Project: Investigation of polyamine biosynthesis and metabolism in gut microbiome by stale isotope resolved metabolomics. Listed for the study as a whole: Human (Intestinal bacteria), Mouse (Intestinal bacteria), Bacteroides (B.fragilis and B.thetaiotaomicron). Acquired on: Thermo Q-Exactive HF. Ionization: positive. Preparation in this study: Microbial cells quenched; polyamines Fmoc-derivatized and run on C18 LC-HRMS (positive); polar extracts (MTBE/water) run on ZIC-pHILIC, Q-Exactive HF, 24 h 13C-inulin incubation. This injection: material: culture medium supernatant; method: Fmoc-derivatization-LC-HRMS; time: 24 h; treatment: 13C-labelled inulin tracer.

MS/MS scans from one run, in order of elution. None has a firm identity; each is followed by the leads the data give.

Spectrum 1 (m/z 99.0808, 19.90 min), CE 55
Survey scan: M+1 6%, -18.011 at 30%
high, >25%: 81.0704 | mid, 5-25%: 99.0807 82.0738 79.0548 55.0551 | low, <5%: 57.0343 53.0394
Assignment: Likely formula C6H10O ([M+H]+, ion C6H11O+). Confidence 0.79.
Possible structures for C6H10O [M+H]+ (probability): 25% Cyclohexanone, O=C1CCCCC1; 8% 3-methylcyclopentanone, CC1CCC(=O)C1; 7% 4-hexen-3-one, CC=CC(=O)CC; 60% something else
Peaks: 55.0551 = C4H7+ (loss of C2H4O); 57.0343 = C3H5O+ (loss of C3H6); 81.0704 = C6H9+ (loss of H2O); 99.0807 = C6H11O+ (precursor)

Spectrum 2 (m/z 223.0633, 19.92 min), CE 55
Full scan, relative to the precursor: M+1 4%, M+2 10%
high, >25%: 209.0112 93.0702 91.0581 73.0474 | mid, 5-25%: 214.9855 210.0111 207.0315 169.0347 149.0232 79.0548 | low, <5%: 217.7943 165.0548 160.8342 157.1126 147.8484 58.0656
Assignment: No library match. No formula scored well. Fragments with one fitting formula: 93.0702 C7H9+, 79.0548 C6H7+.

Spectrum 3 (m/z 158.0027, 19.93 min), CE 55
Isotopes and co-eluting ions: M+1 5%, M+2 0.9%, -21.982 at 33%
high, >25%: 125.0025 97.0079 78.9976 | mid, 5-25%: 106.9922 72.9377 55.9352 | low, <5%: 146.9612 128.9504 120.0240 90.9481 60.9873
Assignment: Reads as inorganic or metal-containing ion. A better scan would help confirm this. Confidence 0.78.

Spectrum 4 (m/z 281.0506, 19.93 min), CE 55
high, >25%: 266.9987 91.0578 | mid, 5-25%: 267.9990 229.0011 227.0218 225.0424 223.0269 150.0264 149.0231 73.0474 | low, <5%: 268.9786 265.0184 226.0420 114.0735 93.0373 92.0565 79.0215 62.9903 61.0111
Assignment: Reads as siloxane background ion. Confidence 0.95.

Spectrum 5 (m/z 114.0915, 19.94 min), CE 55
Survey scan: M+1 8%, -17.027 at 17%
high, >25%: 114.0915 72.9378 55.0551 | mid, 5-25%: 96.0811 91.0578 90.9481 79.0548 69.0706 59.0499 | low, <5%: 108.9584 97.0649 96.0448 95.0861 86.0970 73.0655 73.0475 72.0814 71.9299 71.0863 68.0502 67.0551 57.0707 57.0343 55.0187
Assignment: Likely formula C6H11NO ([M+H]+, ion C6H12NO+). Confidence 0.84.
Possible structures for C6H11NO [M+H]+ (probability): 30% Caprolactam, OC1=NCCCCC1; 70% something else
Peaks: 55.0551 = C4H7+ (loss of C2H5NO); 57.0343 = C3H5O+ (loss of C3H7N); 59.0499 = C3H7O+ (loss of C3H5N); 67.0551 = C5H7+ (loss of CH5NO); 69.0706 = C5H9+ (loss of CH3NO); 73.0655 = C4H9O+ (loss of C2H3N); 79.0548 = C6H7+ (loss of H2O + NH3); 96.0811 = C6H10N+ (loss of H2O); 97.0649 = C6H9O+ (loss of NH3); 114.0915 = C6H12NO+ (precursor)

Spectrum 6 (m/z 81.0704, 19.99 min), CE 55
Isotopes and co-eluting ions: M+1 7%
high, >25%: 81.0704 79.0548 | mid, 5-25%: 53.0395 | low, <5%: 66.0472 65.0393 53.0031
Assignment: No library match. No formula scored well. Precursor loses C2H4 to 53.0395. Fragments with one fitting formula: 79.0548 C6H7+.

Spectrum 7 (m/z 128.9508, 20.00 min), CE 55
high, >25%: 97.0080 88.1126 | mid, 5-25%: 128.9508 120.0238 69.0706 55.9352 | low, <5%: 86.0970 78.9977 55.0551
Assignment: Reads as iron adduct ion (FeC2H3NO2+). A better scan would help confirm this. Confidence 0.95.

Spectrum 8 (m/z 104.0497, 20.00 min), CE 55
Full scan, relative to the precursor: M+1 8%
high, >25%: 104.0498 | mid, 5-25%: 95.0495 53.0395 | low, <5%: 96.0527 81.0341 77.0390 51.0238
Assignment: The ion is C7H6N+.

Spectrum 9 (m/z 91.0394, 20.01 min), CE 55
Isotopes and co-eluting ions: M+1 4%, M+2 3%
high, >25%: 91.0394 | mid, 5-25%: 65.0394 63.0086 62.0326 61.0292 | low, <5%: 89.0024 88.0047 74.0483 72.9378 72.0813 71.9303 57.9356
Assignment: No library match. No formula scored well. Precursor loses C2H4 to 63.0086, CH2O to 61.0292.

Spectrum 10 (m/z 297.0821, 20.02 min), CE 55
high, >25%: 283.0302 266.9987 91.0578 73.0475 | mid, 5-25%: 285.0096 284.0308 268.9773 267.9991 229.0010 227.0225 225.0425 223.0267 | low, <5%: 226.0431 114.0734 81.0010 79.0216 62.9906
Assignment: Reads as siloxane background ion. Confidence 0.95.

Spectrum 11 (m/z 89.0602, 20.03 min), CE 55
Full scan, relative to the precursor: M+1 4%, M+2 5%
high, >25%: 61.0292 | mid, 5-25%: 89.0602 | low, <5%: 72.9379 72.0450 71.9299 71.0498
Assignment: Likely formula C4H8O2 ([M+H]+, ion C4H9O2+). Confidence 0.76.
Possible structures for C4H8O2 [M+H]+ (probability): 41% Ethyl acetate, CCOC(C)=O; 5% 2-methoxy-3-methyloxirane, COC1OC1C; 4% 2-methyloxetan-2-ol, CC1(O)CCO1; 50% something else
Peaks: 61.0292 = C2H5O2+ (loss of C2H4); 89.0602 = C4H9O2+ (precursor)

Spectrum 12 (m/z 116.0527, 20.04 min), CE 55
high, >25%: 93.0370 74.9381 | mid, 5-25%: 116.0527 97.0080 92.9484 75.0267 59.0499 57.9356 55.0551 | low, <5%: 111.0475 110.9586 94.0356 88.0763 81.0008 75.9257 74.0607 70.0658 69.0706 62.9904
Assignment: Best ion formula, uncertain: C5H10NS+. Much of the strong signal is not assigned to this ion. The spectrum may be mixed.

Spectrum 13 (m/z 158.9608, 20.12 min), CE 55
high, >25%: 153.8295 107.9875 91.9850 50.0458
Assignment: Reads as inorganic or metal-containing ion. Confidence 0.65.

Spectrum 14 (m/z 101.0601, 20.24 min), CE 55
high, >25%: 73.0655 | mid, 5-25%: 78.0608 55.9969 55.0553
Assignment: Best ion formula, uncertain: C5H9O2+. Confidence 0.52.
Possible structures for C5H10O3 [M+H-H2O]+ (probability): 26% Ethyl lactate, CCOC(=O)C(C)O; 74% something else
Peaks: 73.0655 = C4H9O+ (loss of CO)

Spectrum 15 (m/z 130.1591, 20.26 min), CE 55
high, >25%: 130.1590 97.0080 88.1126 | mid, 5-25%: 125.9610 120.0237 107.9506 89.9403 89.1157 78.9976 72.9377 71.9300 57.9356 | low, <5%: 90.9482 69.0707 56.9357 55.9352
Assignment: The ion is C8H20N+.

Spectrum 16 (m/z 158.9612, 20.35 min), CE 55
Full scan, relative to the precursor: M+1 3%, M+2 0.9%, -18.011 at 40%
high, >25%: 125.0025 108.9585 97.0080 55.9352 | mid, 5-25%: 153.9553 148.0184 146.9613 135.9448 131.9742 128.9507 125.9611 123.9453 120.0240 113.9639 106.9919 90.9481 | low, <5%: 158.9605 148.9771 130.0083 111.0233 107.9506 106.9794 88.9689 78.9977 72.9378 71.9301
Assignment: Reads as inorganic or metal-containing ion. Confidence 0.80.

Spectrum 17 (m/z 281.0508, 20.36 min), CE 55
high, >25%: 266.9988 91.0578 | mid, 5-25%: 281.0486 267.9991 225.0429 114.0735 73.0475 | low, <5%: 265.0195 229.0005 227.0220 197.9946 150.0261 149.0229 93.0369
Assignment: Reads as siloxane background ion. Confidence 0.95.

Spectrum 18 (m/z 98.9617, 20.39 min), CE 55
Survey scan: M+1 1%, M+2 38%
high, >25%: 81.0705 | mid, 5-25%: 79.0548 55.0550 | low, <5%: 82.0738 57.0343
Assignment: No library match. No formula scored well.

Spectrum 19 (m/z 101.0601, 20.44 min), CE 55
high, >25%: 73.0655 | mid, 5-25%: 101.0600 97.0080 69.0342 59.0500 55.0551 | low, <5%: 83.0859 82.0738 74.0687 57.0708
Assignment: Best ion formula, uncertain: C5H9O2+. Confidence 0.70.
Possible structures for C5H8O2 [M+H]+ (probability): 28% Acetylacetone, CC(=O)CC(C)=O; 72% something else
Peaks: 55.0551 = C4H7+ (loss of CH2O2); 59.0500 = C3H7O+ (loss of C2H2O); 69.0342 = C4H5O+ (loss of CH4O); 73.0655 = C4H9O+ (loss of CO); 101.0600 = C5H9O2+ (precursor)
